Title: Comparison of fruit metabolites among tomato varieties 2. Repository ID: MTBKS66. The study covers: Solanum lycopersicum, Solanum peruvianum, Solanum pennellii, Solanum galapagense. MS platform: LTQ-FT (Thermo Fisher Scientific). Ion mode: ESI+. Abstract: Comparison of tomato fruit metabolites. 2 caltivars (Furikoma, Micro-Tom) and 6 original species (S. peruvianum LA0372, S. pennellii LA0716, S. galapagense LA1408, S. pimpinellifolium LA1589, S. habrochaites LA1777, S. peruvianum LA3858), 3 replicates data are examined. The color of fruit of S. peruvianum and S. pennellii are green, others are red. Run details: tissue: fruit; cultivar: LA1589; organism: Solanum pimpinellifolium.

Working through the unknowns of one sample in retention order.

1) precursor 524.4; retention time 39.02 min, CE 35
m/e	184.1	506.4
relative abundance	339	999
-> Ion formula C26H55NO7P+; adduct and structure open. This scan alone may not settle the call.

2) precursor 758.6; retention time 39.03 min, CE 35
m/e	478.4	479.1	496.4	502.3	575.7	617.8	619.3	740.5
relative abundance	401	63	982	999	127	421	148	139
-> Best ion formula, uncertain: C42H81NO8P+. This scan alone may not settle the call.

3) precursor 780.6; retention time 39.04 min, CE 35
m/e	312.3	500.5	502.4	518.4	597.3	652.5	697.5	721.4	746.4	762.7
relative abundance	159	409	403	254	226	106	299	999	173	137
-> Best ion formula, uncertain: C42H80NNaO8P+. Another ion of the same compound would help confirm this.

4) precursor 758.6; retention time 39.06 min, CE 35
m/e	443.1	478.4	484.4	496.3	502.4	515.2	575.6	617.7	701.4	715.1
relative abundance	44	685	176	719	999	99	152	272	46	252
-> Best ion formula, uncertain: C42H81NO8P+. This scan alone may not settle the call.

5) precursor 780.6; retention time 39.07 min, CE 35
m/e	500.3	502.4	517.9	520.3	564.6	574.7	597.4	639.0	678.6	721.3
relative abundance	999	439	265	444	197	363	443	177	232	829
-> Best ion formula, uncertain: C42H80NNaO8P+. Another ion of the same compound would help confirm this.

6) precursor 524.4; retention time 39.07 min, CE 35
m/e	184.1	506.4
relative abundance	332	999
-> Best ion formula, uncertain: C26H55NO7P+. This scan alone may not settle the call.

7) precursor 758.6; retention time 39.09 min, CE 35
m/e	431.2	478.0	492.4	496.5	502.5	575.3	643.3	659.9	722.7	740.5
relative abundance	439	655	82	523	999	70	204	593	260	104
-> Best ion formula, uncertain: C42H81NO8P+. This scan alone may not settle the call.

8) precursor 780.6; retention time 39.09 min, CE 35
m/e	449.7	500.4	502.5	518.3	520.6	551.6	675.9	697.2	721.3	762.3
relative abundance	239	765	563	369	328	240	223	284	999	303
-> Best ion formula, uncertain: C42H80NNaO8P+. Another ion of the same compound would help confirm this.

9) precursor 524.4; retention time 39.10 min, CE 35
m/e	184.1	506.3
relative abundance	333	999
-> Ion formula C26H55NO7P+; adduct and structure open. This scan alone may not settle the call.

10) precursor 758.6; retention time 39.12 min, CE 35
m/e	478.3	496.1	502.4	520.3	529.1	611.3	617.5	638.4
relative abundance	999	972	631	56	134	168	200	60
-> Best ion formula, uncertain: C42H81NO8P+. This scan alone may not settle the call.

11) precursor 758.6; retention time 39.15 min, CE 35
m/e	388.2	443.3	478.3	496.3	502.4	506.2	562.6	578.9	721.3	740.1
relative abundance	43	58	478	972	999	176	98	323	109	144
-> Best ion formula, uncertain: C42H81NO8P+. This scan alone may not settle the call.

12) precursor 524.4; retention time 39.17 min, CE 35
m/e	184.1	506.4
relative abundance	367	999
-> Best ion formula, uncertain: C26H55NO7P+.

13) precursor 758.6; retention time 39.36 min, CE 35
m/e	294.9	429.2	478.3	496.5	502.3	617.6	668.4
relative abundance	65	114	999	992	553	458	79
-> Best ion formula, uncertain: C42H81NO8P+.

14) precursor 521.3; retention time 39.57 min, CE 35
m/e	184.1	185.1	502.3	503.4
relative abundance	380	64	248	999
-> Best ion formula, uncertain: C26H51NO7P+. The selected precursor is its M+1 isotope peak.

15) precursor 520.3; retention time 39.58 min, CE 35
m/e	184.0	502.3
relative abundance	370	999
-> Best ion formula, uncertain: C26H51NO7P+. This scan alone may not settle the call.

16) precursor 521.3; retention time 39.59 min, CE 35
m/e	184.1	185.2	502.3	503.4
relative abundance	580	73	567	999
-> Best ion formula, uncertain: C26H51NO7P+. The selected precursor is its M+1 isotope peak.

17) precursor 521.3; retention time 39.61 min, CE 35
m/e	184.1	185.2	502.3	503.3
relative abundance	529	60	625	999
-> Best ion formula, uncertain: C26H51NO7P+. The selected precursor is its M+1 isotope peak.

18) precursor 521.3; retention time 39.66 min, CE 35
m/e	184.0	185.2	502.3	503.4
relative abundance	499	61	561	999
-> Best ion formula, uncertain: C26H51NO7P+. The selected precursor is its M+1 isotope peak.

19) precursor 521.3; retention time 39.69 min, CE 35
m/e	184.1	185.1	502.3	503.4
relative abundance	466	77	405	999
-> Best ion formula, uncertain: C26H51NO7P+. The selected precursor is its M+1 isotope peak.

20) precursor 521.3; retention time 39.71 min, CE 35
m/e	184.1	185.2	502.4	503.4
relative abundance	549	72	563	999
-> Best ion formula, uncertain: C26H51NO7P+. The selected precursor is its M+1 isotope peak.

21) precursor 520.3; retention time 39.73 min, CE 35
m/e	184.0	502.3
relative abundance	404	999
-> Best ion formula, uncertain: C26H51NO7P+. This scan alone may not settle the call.

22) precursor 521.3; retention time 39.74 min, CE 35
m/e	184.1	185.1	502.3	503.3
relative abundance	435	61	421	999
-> A weak lead: LPC 18:2, C26H51NO7P, [M]+. The selected precursor is its M+1 isotope peak.

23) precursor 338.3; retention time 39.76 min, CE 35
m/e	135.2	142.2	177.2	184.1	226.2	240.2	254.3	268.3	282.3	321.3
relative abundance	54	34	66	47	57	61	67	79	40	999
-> Ion formula C22H44NO+; adduct and structure open. This scan alone may not settle the call.

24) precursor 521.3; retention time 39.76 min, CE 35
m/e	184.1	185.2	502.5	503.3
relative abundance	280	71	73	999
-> A weak lead: LPC 18:2, C26H50NO7P, [M+H]+. The selected precursor is its M+1 isotope peak.

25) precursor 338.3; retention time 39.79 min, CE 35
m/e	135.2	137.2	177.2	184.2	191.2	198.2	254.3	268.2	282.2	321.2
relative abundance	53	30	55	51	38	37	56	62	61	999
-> Ion formula C22H44NO+; adduct and structure open. This scan alone may not settle the call.

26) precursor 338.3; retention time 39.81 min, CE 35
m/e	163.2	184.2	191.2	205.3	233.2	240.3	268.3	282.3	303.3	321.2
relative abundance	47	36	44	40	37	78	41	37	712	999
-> Ion formula C22H44NO+; adduct and structure open. This scan alone may not settle the call.

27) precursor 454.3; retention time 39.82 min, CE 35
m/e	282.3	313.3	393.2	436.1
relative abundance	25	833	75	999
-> Best ion formula, uncertain: C21H45NO7P+. This scan alone may not settle the call.

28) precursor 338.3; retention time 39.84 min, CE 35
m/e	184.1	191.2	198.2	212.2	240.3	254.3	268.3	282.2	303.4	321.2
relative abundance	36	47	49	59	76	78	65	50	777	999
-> Ion formula C22H44NO+; adduct and structure open. This scan alone may not settle the call.

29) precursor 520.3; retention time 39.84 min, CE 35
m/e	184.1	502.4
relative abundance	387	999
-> Best ion formula, uncertain: C26H51NO7P+. This scan alone may not settle the call.

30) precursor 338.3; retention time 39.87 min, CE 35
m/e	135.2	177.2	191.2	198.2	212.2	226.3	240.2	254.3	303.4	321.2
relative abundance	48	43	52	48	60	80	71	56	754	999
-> Ion formula C22H44NO+; adduct and structure open. This scan alone may not settle the call.

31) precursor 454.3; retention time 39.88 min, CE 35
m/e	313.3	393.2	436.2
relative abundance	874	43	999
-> Best ion formula, uncertain: C21H45NO7P+. This scan alone may not settle the call.

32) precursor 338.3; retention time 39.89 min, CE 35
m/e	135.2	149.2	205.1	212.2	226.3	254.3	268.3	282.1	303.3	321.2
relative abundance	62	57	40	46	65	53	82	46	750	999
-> Ion formula C22H44NO+; adduct and structure open. This scan alone may not settle the call.

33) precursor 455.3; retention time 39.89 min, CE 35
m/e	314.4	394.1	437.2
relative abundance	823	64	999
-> Best ion formula, uncertain: C21H45NO7P+. The selected precursor is its M+1 isotope peak.

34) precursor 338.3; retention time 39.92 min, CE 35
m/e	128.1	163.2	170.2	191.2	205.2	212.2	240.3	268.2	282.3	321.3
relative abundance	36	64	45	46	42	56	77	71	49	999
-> Ion formula C22H44NO+; adduct and structure open. This scan alone may not settle the call.
